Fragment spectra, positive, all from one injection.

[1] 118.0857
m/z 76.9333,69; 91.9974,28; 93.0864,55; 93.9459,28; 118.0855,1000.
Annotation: Tentative composition C5H12NO2+. Elutes at 10.2 min.

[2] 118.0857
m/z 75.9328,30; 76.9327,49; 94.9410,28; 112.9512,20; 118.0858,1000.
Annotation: The ion is C5H12NO2+. This scan alone may not settle the call. Elutes at 14.7 min.

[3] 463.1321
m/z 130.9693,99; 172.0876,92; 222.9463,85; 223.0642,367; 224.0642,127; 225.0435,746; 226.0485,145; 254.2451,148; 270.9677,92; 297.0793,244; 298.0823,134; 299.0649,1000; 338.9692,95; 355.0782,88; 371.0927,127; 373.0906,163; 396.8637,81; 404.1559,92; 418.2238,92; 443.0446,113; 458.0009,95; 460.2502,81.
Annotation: Formula: undetermined. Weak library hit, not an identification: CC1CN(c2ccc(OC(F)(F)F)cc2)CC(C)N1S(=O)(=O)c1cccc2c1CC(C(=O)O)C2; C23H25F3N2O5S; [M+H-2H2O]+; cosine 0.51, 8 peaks. Elutes at 6.2 min.

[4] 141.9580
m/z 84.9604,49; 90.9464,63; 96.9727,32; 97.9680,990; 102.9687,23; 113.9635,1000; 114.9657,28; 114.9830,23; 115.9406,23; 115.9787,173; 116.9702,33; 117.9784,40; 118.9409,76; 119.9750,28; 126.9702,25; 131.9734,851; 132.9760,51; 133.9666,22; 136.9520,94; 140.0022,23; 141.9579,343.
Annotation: Reads as inorganic or metal-containing ion. Elutes at 14.8 min.

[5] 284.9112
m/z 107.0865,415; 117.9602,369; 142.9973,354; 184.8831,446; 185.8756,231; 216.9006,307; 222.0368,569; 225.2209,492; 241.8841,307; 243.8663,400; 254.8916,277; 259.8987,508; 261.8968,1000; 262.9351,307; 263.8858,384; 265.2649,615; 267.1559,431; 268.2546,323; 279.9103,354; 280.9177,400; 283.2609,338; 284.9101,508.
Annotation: Formula: undetermined. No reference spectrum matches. Elutes at 7.8 min.

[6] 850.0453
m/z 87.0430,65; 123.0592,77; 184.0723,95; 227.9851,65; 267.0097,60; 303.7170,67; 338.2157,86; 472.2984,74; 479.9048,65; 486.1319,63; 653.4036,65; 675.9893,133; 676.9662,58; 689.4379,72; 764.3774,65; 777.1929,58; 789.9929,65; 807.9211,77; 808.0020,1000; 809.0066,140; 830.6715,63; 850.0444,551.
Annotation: Precursor loses C3H6 to 808.0020. Formula: undetermined. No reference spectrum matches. Elutes at 6.2 min.

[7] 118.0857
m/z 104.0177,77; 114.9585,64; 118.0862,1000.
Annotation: Tentative composition C5H12NO2+. This scan alone may not settle the call. Elutes at 12.5 min.

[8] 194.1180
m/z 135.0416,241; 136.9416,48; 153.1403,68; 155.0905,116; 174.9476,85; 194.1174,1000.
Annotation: Tentative composition C11H16NO2+. Elutes at 14.7 min.

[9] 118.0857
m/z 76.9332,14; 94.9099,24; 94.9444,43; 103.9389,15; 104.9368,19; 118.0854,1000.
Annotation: Tentative composition C5H12NO2+. Elutes at 9.1 min.

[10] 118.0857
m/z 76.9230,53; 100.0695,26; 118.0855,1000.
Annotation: Tentative composition C5H12NO2+. This scan alone may not settle the call. Elutes at 11.9 min.

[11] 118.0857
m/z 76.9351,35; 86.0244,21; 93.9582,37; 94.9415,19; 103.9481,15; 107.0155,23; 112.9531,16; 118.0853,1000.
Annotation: Tentative composition C5H12NO2+. This scan alone may not settle the call. Elutes at 8.0 min.

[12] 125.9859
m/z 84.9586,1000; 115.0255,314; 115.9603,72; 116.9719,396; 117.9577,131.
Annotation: Reads as inorganic or metal-containing ion. Elutes at 7.2 min.

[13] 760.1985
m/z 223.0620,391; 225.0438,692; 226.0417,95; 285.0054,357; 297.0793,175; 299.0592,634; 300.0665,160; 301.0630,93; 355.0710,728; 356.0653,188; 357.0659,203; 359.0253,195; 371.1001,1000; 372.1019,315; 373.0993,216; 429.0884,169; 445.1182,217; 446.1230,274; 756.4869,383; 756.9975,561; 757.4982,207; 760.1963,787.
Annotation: Reads as siloxane background ion. This scan alone may not settle the call. Elutes at 12.2 min.

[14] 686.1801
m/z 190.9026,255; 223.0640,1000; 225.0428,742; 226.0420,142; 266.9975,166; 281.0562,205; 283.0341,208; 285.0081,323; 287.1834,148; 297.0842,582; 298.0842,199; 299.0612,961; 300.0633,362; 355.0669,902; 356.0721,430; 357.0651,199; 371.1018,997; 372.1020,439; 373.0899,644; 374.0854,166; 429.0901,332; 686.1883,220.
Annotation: Reads as siloxane background ion. Elutes at 11.5 min.

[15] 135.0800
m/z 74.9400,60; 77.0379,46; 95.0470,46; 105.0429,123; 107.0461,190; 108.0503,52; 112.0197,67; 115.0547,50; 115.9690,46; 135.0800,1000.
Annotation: Tentative composition C9H11O+. Elutes at 5.9 min.

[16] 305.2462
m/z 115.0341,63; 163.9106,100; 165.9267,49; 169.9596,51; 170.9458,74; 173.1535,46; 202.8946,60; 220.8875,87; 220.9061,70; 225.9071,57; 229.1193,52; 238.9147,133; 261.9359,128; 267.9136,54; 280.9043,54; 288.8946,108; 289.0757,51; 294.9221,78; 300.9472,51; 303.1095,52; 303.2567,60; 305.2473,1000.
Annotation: The ion is C18H34NaO2+. Another ion of the same compound would help confirm this. Elutes at 7.7 min.

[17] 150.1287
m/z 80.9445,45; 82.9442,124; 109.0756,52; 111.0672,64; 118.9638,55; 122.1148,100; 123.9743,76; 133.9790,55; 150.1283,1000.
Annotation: The ion is C10H16N+. This scan alone may not settle the call. Elutes at 12.5 min.

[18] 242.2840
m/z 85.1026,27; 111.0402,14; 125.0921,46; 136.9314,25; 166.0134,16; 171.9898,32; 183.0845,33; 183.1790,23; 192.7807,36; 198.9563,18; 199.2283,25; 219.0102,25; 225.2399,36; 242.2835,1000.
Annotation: Tentative composition C16H36N+. Elutes at 4.8 min.

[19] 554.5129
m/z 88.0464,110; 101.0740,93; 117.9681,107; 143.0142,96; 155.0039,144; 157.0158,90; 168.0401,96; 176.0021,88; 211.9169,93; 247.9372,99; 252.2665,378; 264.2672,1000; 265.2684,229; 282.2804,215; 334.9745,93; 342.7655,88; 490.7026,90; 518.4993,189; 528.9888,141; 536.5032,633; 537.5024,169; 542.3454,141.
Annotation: Probably Cer 34:1;O3, C34H67NO4, as [M+H]+. Elutes at 11.5 min.
Assigned peaks: 536.5032: C34H66NO3+ loss of H2O; 282.2804: C18H36NO+; 264.2672: C18H34N+

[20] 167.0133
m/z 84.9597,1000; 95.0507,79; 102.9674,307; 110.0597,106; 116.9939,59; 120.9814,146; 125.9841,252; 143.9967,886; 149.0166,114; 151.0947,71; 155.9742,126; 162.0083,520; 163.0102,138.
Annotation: Reads as inorganic or metal-containing ion. Elutes at 5.1 min.

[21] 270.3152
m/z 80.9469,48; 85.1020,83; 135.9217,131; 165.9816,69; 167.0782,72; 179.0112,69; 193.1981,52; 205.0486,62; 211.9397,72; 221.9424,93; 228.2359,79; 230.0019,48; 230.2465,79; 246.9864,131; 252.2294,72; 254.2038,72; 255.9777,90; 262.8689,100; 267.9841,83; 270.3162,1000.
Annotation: The ion is C18H40N+. This scan alone may not settle the call. Elutes at 5.3 min.

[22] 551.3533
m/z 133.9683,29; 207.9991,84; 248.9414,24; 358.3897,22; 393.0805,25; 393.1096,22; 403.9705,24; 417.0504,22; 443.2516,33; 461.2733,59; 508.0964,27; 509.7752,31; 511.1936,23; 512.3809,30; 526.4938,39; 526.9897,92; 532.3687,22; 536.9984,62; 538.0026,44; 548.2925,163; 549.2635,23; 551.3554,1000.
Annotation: Tentative composition C29H52NaO8+. Another ion of the same compound would help confirm this. Elutes at 5.0 min.

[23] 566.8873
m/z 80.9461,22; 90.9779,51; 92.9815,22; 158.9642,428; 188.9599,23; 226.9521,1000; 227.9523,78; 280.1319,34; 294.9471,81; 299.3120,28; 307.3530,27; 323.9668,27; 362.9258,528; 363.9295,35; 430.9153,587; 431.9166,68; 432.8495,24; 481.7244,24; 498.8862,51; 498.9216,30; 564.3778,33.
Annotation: Reads as inorganic or metal-containing ion. Elutes at 14.6 min.

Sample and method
Organism or sample type: Mus musculus
Mass spectrometer: Bruker impact HD (Q-TOF)
Sample: time: embryonic day 17.5
Data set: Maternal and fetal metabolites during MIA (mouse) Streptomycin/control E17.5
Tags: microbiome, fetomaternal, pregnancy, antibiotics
